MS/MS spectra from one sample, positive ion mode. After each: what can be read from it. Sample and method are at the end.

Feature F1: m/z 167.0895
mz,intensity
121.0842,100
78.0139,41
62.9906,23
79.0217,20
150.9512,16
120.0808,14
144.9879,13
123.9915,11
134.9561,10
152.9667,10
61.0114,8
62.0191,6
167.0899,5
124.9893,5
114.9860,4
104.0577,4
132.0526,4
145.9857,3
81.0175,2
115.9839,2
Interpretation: Composition C9H12NO2+; not identified further. What was isolated is the M+1 isotope of that ion.

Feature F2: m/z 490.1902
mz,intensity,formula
490.1903,100,precursor
472.1800,4,C21H30NO11+ (loss of H2O)
473.1831,1,
Interpretation: Ion C21H32NO12+, likely [M+H]+ of C21H31NO12; structure open. A better scan would help confirm this.
Chance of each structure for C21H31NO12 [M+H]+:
- O=C(O)C(Cc1ccccc1)NCC1(O)OCC(O)C(OC2OC(CO)C(O)C(O)C2O)C1O, p=22%
- O=C(O)C(Cc1ccccc1)NCC1(O)OC(CO)C(OC2OC(CO)C(O)C(O)C2O)C1O (in silico), p=6%
- none of these, p=72%

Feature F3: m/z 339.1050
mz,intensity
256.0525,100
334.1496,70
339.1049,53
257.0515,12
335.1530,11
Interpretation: Ion formula probably C14H20NaO8+. Much of the strong signal is not assigned to this ion.

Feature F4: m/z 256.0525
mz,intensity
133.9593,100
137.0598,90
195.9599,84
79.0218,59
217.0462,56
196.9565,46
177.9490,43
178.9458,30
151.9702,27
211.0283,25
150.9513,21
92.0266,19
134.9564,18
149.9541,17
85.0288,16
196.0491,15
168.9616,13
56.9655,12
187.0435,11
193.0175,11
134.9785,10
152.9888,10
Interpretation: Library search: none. No confident formula.

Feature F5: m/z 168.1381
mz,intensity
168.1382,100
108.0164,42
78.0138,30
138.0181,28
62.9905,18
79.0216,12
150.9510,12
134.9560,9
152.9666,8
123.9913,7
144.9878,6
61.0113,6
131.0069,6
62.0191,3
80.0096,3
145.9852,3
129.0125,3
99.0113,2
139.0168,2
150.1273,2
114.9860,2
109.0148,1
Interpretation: Ion formula probably C10H18NO+. Much of the strong signal is not assigned to this ion.

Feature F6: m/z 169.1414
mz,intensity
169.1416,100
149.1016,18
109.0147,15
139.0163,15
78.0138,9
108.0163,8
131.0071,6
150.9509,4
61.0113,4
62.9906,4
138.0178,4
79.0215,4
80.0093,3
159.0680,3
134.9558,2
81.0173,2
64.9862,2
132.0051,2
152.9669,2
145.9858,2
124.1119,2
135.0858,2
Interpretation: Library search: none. No confident formula.

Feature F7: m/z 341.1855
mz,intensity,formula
311.1748,100,C19H23N2O2+ (loss of CH2O)
341.1855,47,precursor
312.1783,20,
Interpretation: Ion C20H25N2O3+, likely [M+H]+ of C20H24N2O3; structure open. A better scan would help confirm this.
Chance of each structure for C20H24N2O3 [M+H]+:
- 3-hydroxyquinidine, C=CC1(O)CN2CCC1CC2C(O)c1ccnc2ccc(OC)cc12, p=31%
- C=CC1C2CCN(C1O)C(C(O)c1ccnc3ccc(OC)cc13)C2, p=5%
- none of these, p=64%

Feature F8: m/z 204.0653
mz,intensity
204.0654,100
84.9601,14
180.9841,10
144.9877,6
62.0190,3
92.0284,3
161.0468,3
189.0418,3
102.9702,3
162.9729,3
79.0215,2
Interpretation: Composition C11H10NO3+; not identified further. Possibly formed in the source.

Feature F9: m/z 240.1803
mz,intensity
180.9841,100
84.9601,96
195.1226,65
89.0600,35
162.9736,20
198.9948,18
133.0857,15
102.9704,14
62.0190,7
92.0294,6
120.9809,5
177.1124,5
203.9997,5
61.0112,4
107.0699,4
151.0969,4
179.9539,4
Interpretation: Ion formula probably C10H26NO5+. This spectrum alone may not be enough to confirm it. Much of the strong signal is not assigned to this ion.

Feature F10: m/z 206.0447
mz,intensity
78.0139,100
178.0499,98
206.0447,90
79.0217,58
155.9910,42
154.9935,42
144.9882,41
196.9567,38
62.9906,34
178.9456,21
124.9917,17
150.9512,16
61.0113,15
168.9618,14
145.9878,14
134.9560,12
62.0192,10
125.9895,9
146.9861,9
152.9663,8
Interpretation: Ion C10H8NO4+, likely [M+H]+ of C10H7NO4; structure open. Much of the strong signal is not assigned to this ion.

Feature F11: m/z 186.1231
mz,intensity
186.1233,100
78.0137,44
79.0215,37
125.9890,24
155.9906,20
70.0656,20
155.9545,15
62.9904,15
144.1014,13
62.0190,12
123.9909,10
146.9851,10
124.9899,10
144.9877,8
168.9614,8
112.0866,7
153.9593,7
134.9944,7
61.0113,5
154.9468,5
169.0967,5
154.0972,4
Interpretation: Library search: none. No confident formula. Losses from the precursor: NH3 to 169.0967. Fragments with one fitting formula: 169.0967 C8H13N2O2+, 154.0972 C7H12N3O+, 112.0866 C5H10N3+, 70.0656 C4H8N+.

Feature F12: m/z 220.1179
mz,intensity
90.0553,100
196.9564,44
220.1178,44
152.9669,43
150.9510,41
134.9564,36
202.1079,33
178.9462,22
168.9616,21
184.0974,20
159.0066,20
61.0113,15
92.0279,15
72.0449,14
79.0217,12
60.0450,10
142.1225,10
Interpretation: Likely pantothenic acid, CC(C)(CO)C(O)C(=O)NCCC(=O)O or a close isomer (C9H17NO5, [M+H]+). Much of the strong signal is not assigned to this ion.

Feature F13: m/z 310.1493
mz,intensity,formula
113.0596,100,C6H9O2+ (loss of C6H15NO6)
131.0702,42,C6H11O3+ (loss of C6H13NO5)
71.0497,15,C4H7O+
Interpretation: Ion C12H24NO8+, likely [M+NH4]+ of C12H20O8; structure open.

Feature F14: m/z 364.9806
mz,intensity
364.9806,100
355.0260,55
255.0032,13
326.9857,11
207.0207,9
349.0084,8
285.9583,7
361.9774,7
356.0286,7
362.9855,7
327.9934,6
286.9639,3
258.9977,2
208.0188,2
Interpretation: Likely inorganic or metal-containing ion. A better scan would help confirm this.

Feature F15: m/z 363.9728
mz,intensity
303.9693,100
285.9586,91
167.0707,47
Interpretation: Likely inorganic or metal-containing ion.

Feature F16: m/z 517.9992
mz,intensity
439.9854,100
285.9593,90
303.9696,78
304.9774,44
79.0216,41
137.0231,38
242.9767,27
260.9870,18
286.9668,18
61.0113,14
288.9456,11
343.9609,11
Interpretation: Likely inorganic or metal-containing ion.

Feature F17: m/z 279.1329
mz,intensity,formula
116.0701,100,C5H10NO2+ (loss of C9H9NO2)
136.0755,94,C8H10NO+ (loss of C6H9NO3)
79.0214,31,
279.1341,31,precursor
261.1310,23,
92.0293,21,
70.0656,17,C4H8N+
Interpretation: Likely tyrosyl-proline, NC(Cc1ccc(O)cc1)C(=O)N1CCCC1C(=O)O or a close isomer (C14H18N2O4, [M+H]+).
Chance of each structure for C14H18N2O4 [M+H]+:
- tyrosyl-proline, NC(Cc1ccc(O)cc1)C(=O)N1CCCC1C(=O)O, p=76%
- none of these, p=24%

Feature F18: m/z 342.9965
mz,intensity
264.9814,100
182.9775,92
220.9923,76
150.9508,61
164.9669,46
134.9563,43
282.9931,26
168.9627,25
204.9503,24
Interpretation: Likely inorganic or metal-containing ion.

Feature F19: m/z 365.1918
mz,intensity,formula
304.9772,100,
281.1496,98,C14H21N2O4+ (loss of CH8O4)
286.9668,51,
242.9769,49,
329.1717,45,C15H25N2O6+ (loss of 2 H2O)
122.0600,42,C7H8NO+
61.0114,38,
347.1815,28,C15H27N2O7+ (loss of H2O)
235.1444,26,C13H19N2O2+ (loss of C2H10O6)
260.9872,23,
311.1599,18,C15H23N2O5+ (loss of 3 H2O)
188.0920,16,C8H14NO4+ (loss of C7H15NO4)
170.0812,15,C8H12NO3+ (loss of C7H17NO5)
203.1383,14,C9H19N2O3+ (loss of C6H10O5)
132.1017,12,C6H14NO2+
86.0968,12,C5H12N+
Interpretation: Ion formula probably C15H29N2O8+. This spectrum alone may not be enough to confirm it.

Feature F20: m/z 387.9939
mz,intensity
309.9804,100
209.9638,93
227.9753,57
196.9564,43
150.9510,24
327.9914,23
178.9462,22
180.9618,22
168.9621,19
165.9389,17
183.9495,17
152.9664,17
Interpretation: Likely inorganic or metal-containing ion.

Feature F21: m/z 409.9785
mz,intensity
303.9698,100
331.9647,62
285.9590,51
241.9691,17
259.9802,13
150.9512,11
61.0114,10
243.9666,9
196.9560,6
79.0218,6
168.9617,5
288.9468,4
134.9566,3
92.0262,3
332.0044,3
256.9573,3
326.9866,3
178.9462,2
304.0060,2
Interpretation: Likely inorganic or metal-containing ion.

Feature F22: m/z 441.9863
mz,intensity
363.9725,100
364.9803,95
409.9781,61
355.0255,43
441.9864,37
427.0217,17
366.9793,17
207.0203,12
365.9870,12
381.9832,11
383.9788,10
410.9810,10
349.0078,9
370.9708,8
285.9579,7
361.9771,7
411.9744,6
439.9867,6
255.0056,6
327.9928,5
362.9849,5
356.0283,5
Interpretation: Likely inorganic or metal-containing ion.
